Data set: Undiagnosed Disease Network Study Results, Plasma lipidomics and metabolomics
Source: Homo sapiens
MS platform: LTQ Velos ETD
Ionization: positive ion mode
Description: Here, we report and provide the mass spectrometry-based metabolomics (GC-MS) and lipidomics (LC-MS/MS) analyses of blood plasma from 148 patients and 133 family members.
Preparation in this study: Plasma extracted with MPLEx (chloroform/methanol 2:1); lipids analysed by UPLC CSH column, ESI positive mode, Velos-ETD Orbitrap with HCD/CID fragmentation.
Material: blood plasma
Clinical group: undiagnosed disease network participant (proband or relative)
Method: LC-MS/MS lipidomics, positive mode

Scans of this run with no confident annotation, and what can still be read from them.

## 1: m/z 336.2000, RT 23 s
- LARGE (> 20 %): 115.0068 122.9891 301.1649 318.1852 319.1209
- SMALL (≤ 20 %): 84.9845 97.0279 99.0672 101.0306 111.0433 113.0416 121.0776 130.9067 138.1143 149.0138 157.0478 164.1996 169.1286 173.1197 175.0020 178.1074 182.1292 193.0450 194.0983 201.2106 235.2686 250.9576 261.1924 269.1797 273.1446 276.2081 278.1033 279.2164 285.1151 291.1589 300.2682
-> Tentative composition C15H30NO7+. This ion alone may not settle the call. Some main peaks are unassigned, so the spectrum may be mixed.

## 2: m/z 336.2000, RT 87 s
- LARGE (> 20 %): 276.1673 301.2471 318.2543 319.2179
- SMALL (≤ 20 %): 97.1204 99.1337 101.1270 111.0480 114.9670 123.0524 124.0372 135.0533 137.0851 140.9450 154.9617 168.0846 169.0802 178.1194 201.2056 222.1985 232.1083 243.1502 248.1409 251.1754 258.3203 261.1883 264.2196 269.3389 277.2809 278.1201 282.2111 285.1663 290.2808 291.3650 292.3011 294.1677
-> Tentative composition C15H30NO7+. This ion alone may not settle the call. Some main peaks are unassigned, so the spectrum may be mixed.

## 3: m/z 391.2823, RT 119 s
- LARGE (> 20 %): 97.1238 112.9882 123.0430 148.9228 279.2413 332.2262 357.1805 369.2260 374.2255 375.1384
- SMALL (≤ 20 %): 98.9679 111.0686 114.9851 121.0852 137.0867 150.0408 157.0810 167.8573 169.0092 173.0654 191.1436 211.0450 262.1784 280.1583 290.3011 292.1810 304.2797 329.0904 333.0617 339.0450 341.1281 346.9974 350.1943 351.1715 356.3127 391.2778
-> Fragments with one fitting formula: 121.0852 C5H13O3+.

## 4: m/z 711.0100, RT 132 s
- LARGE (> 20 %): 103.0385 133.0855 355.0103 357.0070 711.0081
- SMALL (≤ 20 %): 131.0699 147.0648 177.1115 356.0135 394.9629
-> Fragments with one fitting formula: 147.0648 C6H11O4+, 133.0855 C6H13O3+, 103.0385 C4H7O3+. Commonly read as 133.0855 (polyethylene glycol unit), though other structures fit.

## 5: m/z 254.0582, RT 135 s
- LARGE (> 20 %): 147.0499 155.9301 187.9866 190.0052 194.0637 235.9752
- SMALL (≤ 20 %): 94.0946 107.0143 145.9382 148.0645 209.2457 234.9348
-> The ion is C10H12N3O3S+. A better scan would help confirm this. Some main peaks are unassigned, so the spectrum may be mixed.

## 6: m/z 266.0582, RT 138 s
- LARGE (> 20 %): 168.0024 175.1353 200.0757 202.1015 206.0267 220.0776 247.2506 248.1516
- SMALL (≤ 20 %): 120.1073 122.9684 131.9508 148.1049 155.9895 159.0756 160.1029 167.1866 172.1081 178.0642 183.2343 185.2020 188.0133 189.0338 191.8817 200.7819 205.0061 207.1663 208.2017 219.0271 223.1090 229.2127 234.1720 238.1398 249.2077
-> The ion is C11H12N3O3S+. A better scan would help confirm this. Some main peaks are unassigned, so the spectrum may be mixed.

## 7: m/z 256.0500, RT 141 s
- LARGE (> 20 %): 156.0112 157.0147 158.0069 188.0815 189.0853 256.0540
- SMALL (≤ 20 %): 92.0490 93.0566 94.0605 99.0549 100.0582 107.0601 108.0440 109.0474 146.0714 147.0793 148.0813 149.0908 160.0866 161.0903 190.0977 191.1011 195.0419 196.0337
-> Fragments with one fitting formula: 160.0866 C9H10N3+, 99.0549 C4H7N2O+, 92.0490 C6H6N+.

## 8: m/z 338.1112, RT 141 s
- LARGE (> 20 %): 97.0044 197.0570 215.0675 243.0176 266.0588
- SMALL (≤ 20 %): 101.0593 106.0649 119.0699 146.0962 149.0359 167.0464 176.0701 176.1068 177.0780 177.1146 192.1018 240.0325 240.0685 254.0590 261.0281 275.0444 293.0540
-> Neutral losses: C2H7N to 293.0540. Fragments with one fitting formula: 119.0699 C5H11O3+, 101.0593 C5H9O2+. Formula candidates: C14H22NNaO5P+ 0.16.

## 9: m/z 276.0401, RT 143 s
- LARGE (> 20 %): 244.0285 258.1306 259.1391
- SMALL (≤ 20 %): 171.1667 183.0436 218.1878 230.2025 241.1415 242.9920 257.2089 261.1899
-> The ion is C10H11N3NaO3S+. This ion alone may not settle the call. Some main peaks are unassigned, so the spectrum may be mixed.

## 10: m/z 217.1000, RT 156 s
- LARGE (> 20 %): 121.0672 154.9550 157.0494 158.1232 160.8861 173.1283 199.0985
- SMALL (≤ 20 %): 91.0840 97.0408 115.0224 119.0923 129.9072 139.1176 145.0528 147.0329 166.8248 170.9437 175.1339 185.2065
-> No confident match or formula.

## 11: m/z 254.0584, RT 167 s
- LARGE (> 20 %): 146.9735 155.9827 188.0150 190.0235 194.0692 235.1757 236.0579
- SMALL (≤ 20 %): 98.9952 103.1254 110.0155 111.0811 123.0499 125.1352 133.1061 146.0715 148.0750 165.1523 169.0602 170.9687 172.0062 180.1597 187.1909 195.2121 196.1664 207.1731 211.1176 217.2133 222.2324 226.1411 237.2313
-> The ion is C10H12N3O3S+. A better scan would help confirm this.

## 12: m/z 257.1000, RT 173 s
- LARGE (> 20 %): 159.0800 [C11H11O+ loss of C5H6S] 257.1005 [C16H17OS+ precursor]
- SMALL (≤ 20 %): 131.0489 [C9H7O+ loss of C7H10S] 131.0851 [C10H11+ loss of C6H6OS] 158.0068
-> Tentative composition C16H17OS+. (p = 0.65)

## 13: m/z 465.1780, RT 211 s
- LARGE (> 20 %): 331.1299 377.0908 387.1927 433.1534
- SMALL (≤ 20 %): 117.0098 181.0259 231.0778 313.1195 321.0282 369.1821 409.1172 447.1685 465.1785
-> Neutral losses: CH4O to 433.1534, C4H8 to 409.1172. Formula candidates: C20H35O8P2+ 0.76. If right, neutral C20H34O8P2, [M+H]+. Assuming C20H35O8P2+: main product ions: 447.1685 C20H33O7P2+, 433.1534 C19H31O7P2+, 409.1172 C16H27O8P2+, 377.0908 C15H23O7P2+, 369.1821 C19H30O5P+, 321.0282 C11H15O7P2+, 313.1195 C15H22O5P+, 181.0259 C5H10O5P+.

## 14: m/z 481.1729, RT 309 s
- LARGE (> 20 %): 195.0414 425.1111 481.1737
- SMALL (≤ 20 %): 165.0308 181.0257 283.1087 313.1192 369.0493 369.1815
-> Neutral losses: C4H8 to 425.1111. Formula candidates: C20H35O9P2+ 0.42; C25H31NaO6P+ 0.15.

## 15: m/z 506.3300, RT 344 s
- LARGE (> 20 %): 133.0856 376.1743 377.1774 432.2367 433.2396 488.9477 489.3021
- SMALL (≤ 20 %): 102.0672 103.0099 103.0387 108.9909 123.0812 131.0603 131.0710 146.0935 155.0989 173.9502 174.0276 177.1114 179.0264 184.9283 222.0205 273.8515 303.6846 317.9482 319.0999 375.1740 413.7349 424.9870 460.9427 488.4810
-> Fragments with one fitting formula: 133.0856 C6H13O3+, 103.0387 C4H7O3+. Commonly read as 133.0856 (polyethylene glycol unit), though other structures fit.

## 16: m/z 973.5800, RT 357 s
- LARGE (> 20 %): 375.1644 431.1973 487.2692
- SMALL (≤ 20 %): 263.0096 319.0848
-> Tentative composition C58H87O8P2+. A better scan would help confirm this.
